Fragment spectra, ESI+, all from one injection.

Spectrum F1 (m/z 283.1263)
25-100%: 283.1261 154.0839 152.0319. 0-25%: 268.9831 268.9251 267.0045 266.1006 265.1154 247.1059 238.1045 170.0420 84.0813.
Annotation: Tentatively gamma-Glutamylleucine, CC(C)CC(NC(=O)CCC(N)C(=O)O)C(=O)O or a related isomer (C11H20N2O5, [M+Na]+). Class: Carboxylic acids and derivatives. (p = 0.53). RT = 5.0 min CE 32.
Peak assignments: 84.0813 C5H10N+ | 152.0319 C5H7NNaO3+ | 154.0839 C6H13NNaO2+ | 170.0420 C5H9NNaO4+ | 238.1045 C10H17NNaO4+ (loss of CH3NO) | 265.1154 C11H18N2NaO4+ (loss of H2O) | 266.1006 C11H17NNaO5+ (loss of NH3) | 283.1261 C11H20N2NaO5+ (precursor)
Possible structures for C11H20N2O5 [M+Na]+ (probability): gamma-Glutamylleucine, CC(C)CC(NC(=O)CCC(N)C(=O)O)C(=O)O: 15% | gamma-Glu-Ile, CCC(C)C(NC(=O)CCC(N)C(=O)O)C(=O)O: 5% | none of these: 80%

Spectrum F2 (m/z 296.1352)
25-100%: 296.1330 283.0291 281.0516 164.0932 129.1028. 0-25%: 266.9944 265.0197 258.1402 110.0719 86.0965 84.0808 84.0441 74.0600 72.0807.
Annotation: Ion formula probably C12H18N5O4+. Class: Purine nucleosides. This scan alone may not settle the call. (p = 0.89) The spectrum may be mixed. RT = 5.3 min CE 32.
Peak assignments: 72.0807 C4H10N+ | 74.0600 C3H8NO+ | 84.0441 C4H6NO+ | 84.0808 C5H10N+ | 86.0965 C5H12N+ | 110.0719 C5H8N3+ | 129.1028 C6H13N2O+ | 164.0932 C7H10N5+ | 296.1330 C12H18N5O4+ (precursor)
Possible structures for C12H17N5O4 [M+H]+ (probability): N6,N6-Dimethyladenosine, CN(C)c1ncnc2c1ncn2C1OC(CO)C(O)C1O: 39% | n6-ethyladenosine, CCNc1ncnc2c1ncn2C1OC(CO)C(O)C1O: 4% | none of these: 57%

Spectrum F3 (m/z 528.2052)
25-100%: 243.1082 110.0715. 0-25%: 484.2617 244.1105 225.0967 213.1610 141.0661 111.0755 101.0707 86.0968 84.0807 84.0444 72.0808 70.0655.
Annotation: Ion formula probably C20H30N7O10+. This spectrum alone may not be enough to confirm it. (p = 0.53) The spectrum may be mixed. RT = 5.4 min CE 32.
Peak assignments: 70.0655 C4H8N+ | 72.0808 C4H10N+ | 84.0444 C4H6NO+ | 84.0807 C5H10N+ | 86.0968 C5H12N+ | 101.0707 C4H9N2O+ | 110.0715 C5H8N3+ | 141.0661 C6H9N2O2+ | 225.0967 C8H17O7+
Possible structures for C20H29N7O10 [M+H]+ (probability): NC(=O)CCC(NC(=O)C(N)CC(=O)O)C(=O)NC(CCC(=O)O)C(=O)NC(Cc1cnc[nH]1)C(=O)O (in silico): 10% | none of these: 90%

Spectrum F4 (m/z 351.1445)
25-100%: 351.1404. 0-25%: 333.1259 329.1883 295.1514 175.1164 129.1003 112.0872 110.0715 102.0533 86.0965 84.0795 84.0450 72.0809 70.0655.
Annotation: Low-mass fragments fit 112.0872 C5H10N3+, 110.0715 C5H8N3+, 86.0965 C5H12N+, 84.0450 C4H6NO+, 72.0809 C4H10N+, 70.0655 C4H8N+. No formula scored well. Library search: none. RT = 5.1 min CE 32.

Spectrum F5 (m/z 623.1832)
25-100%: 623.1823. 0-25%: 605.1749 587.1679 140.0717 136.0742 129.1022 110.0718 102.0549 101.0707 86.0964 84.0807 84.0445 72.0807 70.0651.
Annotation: Low-mass fragments fit 129.1022 C6H13N2O+, 110.0718 C5H8N3+, 102.0549 C4H8NO2+, 101.0707 C4H9N2O+, 86.0964 C5H12N+, 84.0807 C5H10N+, 84.0445 C4H6NO+, 72.0807 C4H10N+, 70.0651 C4H8N+. No formula scored well. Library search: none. RT = 5.0 min CE 32.

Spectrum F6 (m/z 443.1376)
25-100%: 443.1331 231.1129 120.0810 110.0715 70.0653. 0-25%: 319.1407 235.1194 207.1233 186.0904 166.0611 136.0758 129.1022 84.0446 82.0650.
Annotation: Low-mass fragments fit 136.0758 C8H10NO+, 129.1022 C6H13N2O+, 120.0810 C8H10N+, 110.0715 C5H8N3+, 84.0446 C4H6NO+, 82.0650 C5H8N+, 70.0653 C4H8N+. No formula scored well. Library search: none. The spectrum may be mixed. RT = 5.4 min CE 32.

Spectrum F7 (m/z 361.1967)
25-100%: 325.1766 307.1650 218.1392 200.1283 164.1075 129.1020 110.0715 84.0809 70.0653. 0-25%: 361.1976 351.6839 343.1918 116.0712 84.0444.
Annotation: Ion formula probably C16H29N2O7+. (p = 0.56) The spectrum may be mixed. RT = 5.2 min CE 32.
Peak assignments: 70.0653 C4H8N+ | 84.0444 C4H6NO+ | 84.0809 C5H10N+ | 116.0712 C5H10NO2+ | 129.1020 C6H13N2O+ | 164.1075 C10H14NO+ | 200.1283 C10H18NO3+ | 218.1392 C10H20NO4+ | 307.1650 C16H23N2O4+ (loss of 3 H2O) | 325.1766 C16H25N2O5+ (loss of 2 H2O) | 361.1976 C16H29N2O7+ (precursor)

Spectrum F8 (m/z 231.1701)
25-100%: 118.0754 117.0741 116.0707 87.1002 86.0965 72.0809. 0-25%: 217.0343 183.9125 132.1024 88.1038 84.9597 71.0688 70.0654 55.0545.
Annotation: Low-mass fragments fit 132.1024 C6H14NO2+, 116.0707 C5H10NO2+, 86.0965 C5H12N+, 72.0809 C4H10N+, 70.0654 C4H8N+, 55.0545 C4H7+. No formula scored well. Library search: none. The spectrum may be mixed. RT = 5.0 min CE 32.

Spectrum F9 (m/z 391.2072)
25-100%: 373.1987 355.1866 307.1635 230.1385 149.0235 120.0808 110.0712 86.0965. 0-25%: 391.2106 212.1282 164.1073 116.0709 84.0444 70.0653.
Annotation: C17H31N2O8+; most likely C17H30N2O8 as [M+H]+. No structure assigned. Class: Carboxylic acids and derivatives. This scan alone may not settle the call. (p = 0.92). RT = 5.3 min CE 32.
Peak assignments: 70.0653 C4H8N+ | 84.0444 C4H6NO+ | 86.0965 C5H12N+ | 116.0709 C5H10NO2+ | 120.0808 C8H10N+ | 149.0235 C8H5O3+ | 164.1073 C10H14NO+ | 212.1282 C11H18NO3+ | 230.1385 C11H20NO4+ | 355.1866 C17H27N2O6+ (loss of 2 H2O) | 391.2106 C17H31N2O8+ (precursor)
Possible structures for C17H30N2O8 [M+H]+ (probability): CC(C)CC(NCC(=O)C(O)C(O)C(O)CO)C(=O)N1CCCC1C(=O)O (in silico): 13% | none of these: 87%

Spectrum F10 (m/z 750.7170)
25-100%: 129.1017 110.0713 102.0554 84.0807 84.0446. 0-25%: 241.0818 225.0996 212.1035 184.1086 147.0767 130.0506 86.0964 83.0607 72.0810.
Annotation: Low-mass fragments fit 147.0767 C5H11N2O3+, 110.0713 C5H8N3+, 102.0554 C4H8NO2+, 86.0964 C5H12N+, 84.0807 C5H10N+, 84.0446 C4H6NO+, 83.0607 C4H7N2+, 72.0810 C4H10N+. No formula scored well. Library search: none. The spectrum may be mixed. RT = 5.5 min CE 32.

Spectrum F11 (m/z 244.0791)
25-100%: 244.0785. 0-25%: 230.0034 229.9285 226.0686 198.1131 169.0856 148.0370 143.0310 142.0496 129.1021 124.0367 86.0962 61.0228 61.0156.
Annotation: Tentatively N-Acetyl-D-Mannosamine, CC(=O)NC(C=O)C(O)C(O)C(O)CO (C8H15NO6, [M+Na]+). (p = 0.65). RT = 5.3 min CE 32.
Peak assignments: 86.0962 C5H12N+ | 124.0367 C4H7NNaO2+ | 142.0496 C6H8NO3+ | 143.0310 C4H8NaO4+ | 226.0686 C8H13NNaO5+ (loss of H2O) | 244.0785 C8H15NNaO6+ (precursor)
Possible structures for C8H15NO6 [M+Na]+ (probability): N-Acetyl-D-Mannosamine, CC(=O)NC(C=O)C(O)C(O)C(O)CO: 65% | N-acetylglucosamine, CC(=O)NC1C(O)OC(CO)C(O)C1O: 7% | none of these: 28%

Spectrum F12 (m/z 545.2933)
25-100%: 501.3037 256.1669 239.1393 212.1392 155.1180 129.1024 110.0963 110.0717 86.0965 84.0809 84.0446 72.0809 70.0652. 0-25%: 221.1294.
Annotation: Precursor loses CO2 to 501.3037. Low-mass fragments fit 155.1180 C8H15N2O+, 129.1024 C6H13N2O+, 110.0963 C7H12N+, 110.0717 C5H8N3+, 86.0965 C5H12N+, 84.0809 C5H10N+, 84.0446 C4H6NO+, 72.0809 C4H10N+, 70.0652 C4H8N+. Ranked ion formulas (unconfirmed): C23H41N6O9+ (100% of fragment height). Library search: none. RT = 5.3 min CE 32.

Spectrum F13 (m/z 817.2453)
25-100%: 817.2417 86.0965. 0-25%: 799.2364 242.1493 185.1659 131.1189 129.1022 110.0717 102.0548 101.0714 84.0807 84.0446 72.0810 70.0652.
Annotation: Precursor loses H2O to 799.2364. Low-mass fragments fit 129.1022 C6H13N2O+, 110.0717 C5H8N3+, 102.0548 C4H8NO2+, 101.0714 C4H9N2O+, 86.0965 C5H12N+, 84.0807 C5H10N+, 84.0446 C4H6NO+, 72.0810 C4H10N+, 70.0652 C4H8N+. No formula scored well. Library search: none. RT = 5.4 min CE 32.

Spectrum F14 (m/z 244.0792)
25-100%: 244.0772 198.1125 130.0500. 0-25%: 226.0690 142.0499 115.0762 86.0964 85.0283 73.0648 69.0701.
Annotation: Precursor loses H2O to 226.0690. Low-mass fragments fit 130.0500 C5H8NO3+, 86.0964 C5H12N+. No formula scored well. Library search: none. RT = 5.0 min CE 32.

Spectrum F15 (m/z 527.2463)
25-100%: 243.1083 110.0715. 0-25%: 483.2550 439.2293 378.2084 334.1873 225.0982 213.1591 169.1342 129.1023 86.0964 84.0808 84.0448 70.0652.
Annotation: Low-mass fragments fit 169.1342 C9H17N2O+, 129.1023 C6H13N2O+, 110.0715 C5H8N3+, 86.0964 C5H12N+, 84.0808 C5H10N+, 84.0448 C4H6NO+, 70.0652 C4H8N+. Ranked ion formulas (unconfirmed): C22H35N6O9+ (93% of fragment height). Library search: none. RT = 5.3 min CE 32.

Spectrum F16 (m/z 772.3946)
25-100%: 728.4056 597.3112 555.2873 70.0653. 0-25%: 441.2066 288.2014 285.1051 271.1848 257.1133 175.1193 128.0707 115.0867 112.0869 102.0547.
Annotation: Precursor loses CO2 to 728.4056. Low-mass fragments fit 128.0707 C6H10NO2+, 115.0867 C5H11N2O+, 112.0869 C5H10N3+, 102.0547 C4H8NO2+, 70.0653 C4H8N+. No formula scored well. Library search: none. RT = 5.1 min CE 32.

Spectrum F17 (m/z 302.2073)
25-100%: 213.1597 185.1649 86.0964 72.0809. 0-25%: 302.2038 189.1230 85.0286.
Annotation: Tentatively Ile-Val-Ala, CCC(C)C(N)C(=O)NC(C(=O)NC(C)C(=O)O)C(C)C or a related isomer (C14H27N3O4, [M+H]+). Class: Polypeptides. (p = 0.51). RT = 5.0 min CE 32.
Peak assignments: 72.0809 C4H10N+ | 85.0286 C4H5O2+ | 86.0964 C5H12N+ | 185.1649 C10H21N2O+ | 189.1230 C8H17N2O3+ | 213.1597 C11H21N2O2+ (loss of C3H7NO2)
Possible structures for C14H27N3O4 [M+H]+ (probability): Ile-Val-Ala, CCC(C)C(N)C(=O)NC(C(=O)NC(C)C(=O)O)C(C)C: 24% | Val-Ile-Ala, CCC(C)C(NC(=O)C(N)C(C)C)C(=O)NC(C)C(=O)O: 4% | Leu-Val-Ala, CC(C)CC(N)C(=O)NC(C(=O)NC(C)C(=O)O)C(C)C: 3% | none of these: 69%

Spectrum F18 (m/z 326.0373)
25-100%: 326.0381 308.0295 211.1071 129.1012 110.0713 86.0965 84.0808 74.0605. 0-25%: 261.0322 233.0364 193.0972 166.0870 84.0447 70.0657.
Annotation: Likely Urothion, CSc1c(C(O)CO)sc2nc3nc(N)[nH]c(=O)c3nc12 (C11H11N5O3S2, [M+H]+). This scan alone may not settle the call. (p = 0.72) The spectrum may be mixed. RT = 5.5 min CE 32.
Peak assignments: 70.0657 C4H8N+ | 74.0605 C3H8NO+ | 84.0447 C4H6NO+ | 110.0713 C5H8N3+ | 166.0870 C9H12NO2+ | 233.0364 C9H7N5OS+• | 261.0322 C10H7N5O2S+• | 326.0381 C11H12N5O3S2+ (precursor)
Possible structures for C11H11N5O3S2 [M+H]+ (probability): Urothion, CSc1c(C(O)CO)sc2nc3nc(N)[nH]c(=O)c3nc12: 72% | none of these: 28%

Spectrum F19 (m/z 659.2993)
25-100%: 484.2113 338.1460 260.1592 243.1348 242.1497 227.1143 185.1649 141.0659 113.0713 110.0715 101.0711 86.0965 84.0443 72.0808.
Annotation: Low-mass fragments fit 141.0659 C6H9N2O2+, 113.0713 C5H9N2O+, 110.0715 C5H8N3+, 101.0711 C4H9N2O+, 86.0965 C5H12N+, 84.0443 C4H6NO+, 72.0808 C4H10N+. No formula scored well. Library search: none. RT = 5.4 min CE 32.

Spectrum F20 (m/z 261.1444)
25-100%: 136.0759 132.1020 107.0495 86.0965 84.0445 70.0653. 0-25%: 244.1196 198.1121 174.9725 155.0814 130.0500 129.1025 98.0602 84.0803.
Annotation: Tentatively gamma-Glutamylleucine, CC(C)CC(NC(=O)CCC(N)C(=O)O)C(=O)O or a related isomer (C11H20N2O5, [M+H]+). Class: Carboxylic acids and derivatives. (p = 0.65) The spectrum may be mixed. RT = 5.4 min CE 32.
Peak assignments: 70.0653 C4H8N+ | 84.0445 C4H6NO+ | 84.0803 C5H10N+ | 86.0965 C5H12N+ | 98.0602 C5H8NO+ | 107.0495 C7H7O+ | 129.1025 C6H13N2O+ | 130.0500 C5H8NO3+ | 132.1020 C6H14NO2+ | 136.0759 C8H10NO+ | 155.0814 C7H11N2O2+ | 198.1121 C10H16NO3+ (loss of CH5NO2)
Possible structures for C11H20N2O5 [M+H]+ (probability): gamma-Glutamylleucine, CC(C)CC(NC(=O)CCC(N)C(=O)O)C(=O)O: 21% | gamma-Glu-Ile, CCC(C)C(NC(=O)CCC(N)C(=O)O)C(=O)O: 5% | none of these: 74%

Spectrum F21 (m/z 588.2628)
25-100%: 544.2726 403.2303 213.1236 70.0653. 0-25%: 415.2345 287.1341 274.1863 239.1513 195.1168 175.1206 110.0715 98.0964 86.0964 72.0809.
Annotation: Precursor loses CO2 to 544.2726. Low-mass fragments fit 110.0715 C5H8N3+, 98.0964 C6H12N+, 86.0964 C5H12N+, 72.0809 C4H10N+, 70.0653 C4H8N+. No formula scored well. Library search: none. RT = 4.9 min CE 32.

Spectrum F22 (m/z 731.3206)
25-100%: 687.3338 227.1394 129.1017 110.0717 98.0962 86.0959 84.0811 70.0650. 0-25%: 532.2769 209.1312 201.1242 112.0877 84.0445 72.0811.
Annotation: Low-mass fragments fit 110.0717 C5H8N3+, 98.0962 C6H12N+, 84.0811 C5H10N+, 84.0445 C4H6NO+, 72.0811 C4H10N+, 70.0650 C4H8N+. No formula scored well. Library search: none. RT = 5.2 min CE 32.

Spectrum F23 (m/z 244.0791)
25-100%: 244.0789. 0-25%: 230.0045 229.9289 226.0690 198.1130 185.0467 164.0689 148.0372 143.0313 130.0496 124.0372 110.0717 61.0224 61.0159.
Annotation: Tentatively N-Acetyl-D-Mannosamine, CC(=O)NC(C=O)C(O)C(O)C(O)CO (C8H15NO6, [M+Na]+). Class: Organooxygen compounds. (p = 0.66). RT = 5.1 min CE 32.
Peak assignments: 124.0372 C4H7NNaO2+ | 130.0496 C5H8NO3+ | 143.0313 C4H8NaO4+ | 164.0689 C7H11NNaO2+ (loss of CH4O4) | 226.0690 C8H13NNaO5+ (loss of H2O) | 244.0789 C8H15NNaO6+ (precursor)
Possible structures for C8H15NO6 [M+Na]+ (probability): N-Acetyl-D-Mannosamine, CC(=O)NC(C=O)C(O)C(O)C(O)CO: 66% | N-acetylglucosamine, CC(=O)NC1C(O)OC(CO)C(O)C1O: 7% | none of these: 27%

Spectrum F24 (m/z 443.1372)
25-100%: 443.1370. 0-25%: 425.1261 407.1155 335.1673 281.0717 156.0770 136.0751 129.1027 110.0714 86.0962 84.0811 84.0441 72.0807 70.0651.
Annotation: Precursor loses H2O to 425.1261, 2 H2O to 407.1155. Low-mass fragments fit 156.0770 C6H10N3O2+, 129.1027 C6H13N2O+, 110.0714 C5H8N3+, 86.0962 C5H12N+, 84.0811 C5H10N+, 84.0441 C4H6NO+, 72.0807 C4H10N+, 70.0651 C4H8N+. No formula scored well. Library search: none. RT = 5.3 min CE 32.

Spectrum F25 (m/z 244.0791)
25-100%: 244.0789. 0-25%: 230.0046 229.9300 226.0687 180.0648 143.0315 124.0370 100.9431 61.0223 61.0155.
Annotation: Tentatively N-Acetyl-D-Mannosamine, CC(=O)NC(C=O)C(O)C(O)C(O)CO (C8H15NO6, [M+Na]+). Class: Organooxygen compounds. (p = 0.68). RT = 5.2 min CE 32.
Peak assignments: 124.0370 C4H7NNaO2+ | 143.0315 C4H8NaO4+ | 226.0687 C8H13NNaO5+ (loss of H2O) | 244.0789 C8H15NNaO6+ (precursor)
Possible structures for C8H15NO6 [M+Na]+ (probability): N-Acetyl-D-Mannosamine, CC(=O)NC(C=O)C(O)C(O)C(O)CO: 68% | N-acetylglucosamine, CC(=O)NC1C(O)OC(CO)C(O)C1O: 7% | none of these: 25%

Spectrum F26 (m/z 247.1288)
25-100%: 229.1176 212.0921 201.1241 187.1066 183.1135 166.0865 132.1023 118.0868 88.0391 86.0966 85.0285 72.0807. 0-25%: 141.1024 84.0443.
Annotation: C10H19N2O5+; most likely C10H18N2O5 as [M+H]+. No structure assigned. Class: Carboxylic acids and derivatives. (p = 0.95). RT = 5.4 min CE 32.
Peak assignments: 72.0807 C4H10N+ | 84.0443 C4H6NO+ | 85.0285 C4H5O2+ | 86.0966 C5H12N+ | 88.0391 C3H6NO2+ | 118.0868 C5H12NO2+ | 132.1023 C6H14NO2+ | 141.1024 C7H13N2O+ | 166.0865 C9H12NO2+ (loss of CH7NO3) | 183.1135 C9H15N2O2+ (loss of CH2O2 + H2O) | 201.1241 C9H17N2O3+ (loss of CH2O2) | 212.0921 C10H14NO4+ (loss of H2O + NH3) | 229.1176 C10H17N2O4+ (loss of H2O)
Possible structures for C10H18N2O5 [M+H]+ (probability): aspartylleucine, CC(C)CC(NC(=O)C(N)CC(=O)O)C(=O)O: 30% | Asp-Ile, CCC(C)C(NC(=O)C(N)CC(=O)O)C(=O)O: 11% | none of these: 59%

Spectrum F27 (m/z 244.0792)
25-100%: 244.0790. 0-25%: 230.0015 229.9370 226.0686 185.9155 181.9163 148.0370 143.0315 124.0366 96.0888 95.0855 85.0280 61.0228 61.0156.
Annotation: Tentatively N-Acetyl-D-Mannosamine, CC(=O)NC(C=O)C(O)C(O)C(O)CO (C8H15NO6, [M+Na]+). Class: Organooxygen compounds. (p = 0.67). RT = 5.4 min CE 32.
Peak assignments: 85.0280 C4H5O2+ | 95.0855 C7H11+ | 124.0366 C4H7NNaO2+ | 143.0315 C4H8NaO4+ | 226.0686 C8H13NNaO5+ (loss of H2O) | 244.0790 C8H15NNaO6+ (precursor)
Possible structures for C8H15NO6 [M+Na]+ (probability): N-Acetyl-D-Mannosamine, CC(=O)NC(C=O)C(O)C(O)C(O)CO: 67% | N-acetylglucosamine, CC(=O)NC1C(O)OC(CO)C(O)C1O: 7% | none of these: 26%

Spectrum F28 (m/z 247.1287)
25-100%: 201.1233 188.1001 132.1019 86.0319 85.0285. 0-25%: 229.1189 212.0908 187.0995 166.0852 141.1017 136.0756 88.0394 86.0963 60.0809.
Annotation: Ion formula probably C10H19N2O5+. (p = 0.51) The spectrum may be mixed. RT = 5.0 min CE 32.
Peak assignments: 60.0809 C3H10N+ | 85.0285 C4H5O2+ | 86.0963 C5H12N+ | 88.0394 C3H6NO2+ | 132.1019 C6H14NO2+ | 136.0756 C8H10NO+ | 141.1017 C7H13N2O+ | 201.1233 C9H17N2O3+ (loss of CH2O2) | 229.1189 C10H17N2O4+ (loss of H2O)

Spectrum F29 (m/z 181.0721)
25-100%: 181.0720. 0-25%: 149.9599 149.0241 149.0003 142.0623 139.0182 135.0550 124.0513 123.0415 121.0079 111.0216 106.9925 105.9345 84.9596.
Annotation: Likely Theophylline, Cn1c(=O)c2[nH]cnc2n(C)c1=O (C7H8N4O2, [M+H]+). The spectrum may be mixed. RT = 5.0 min CE 32.

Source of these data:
Sample origin: Homo sapiens
Acquired on: Thermo Q Exactive HF-X Orbitrap
Run details: birth outcome: Not-live birth; material: seminal plasma; clinical group: low semen quality; chromatography: Reversed phase; Acquity UPLC HSS T3 C18 (100 x 2.1mm, 1.8um); seminal quality: LSQ
Data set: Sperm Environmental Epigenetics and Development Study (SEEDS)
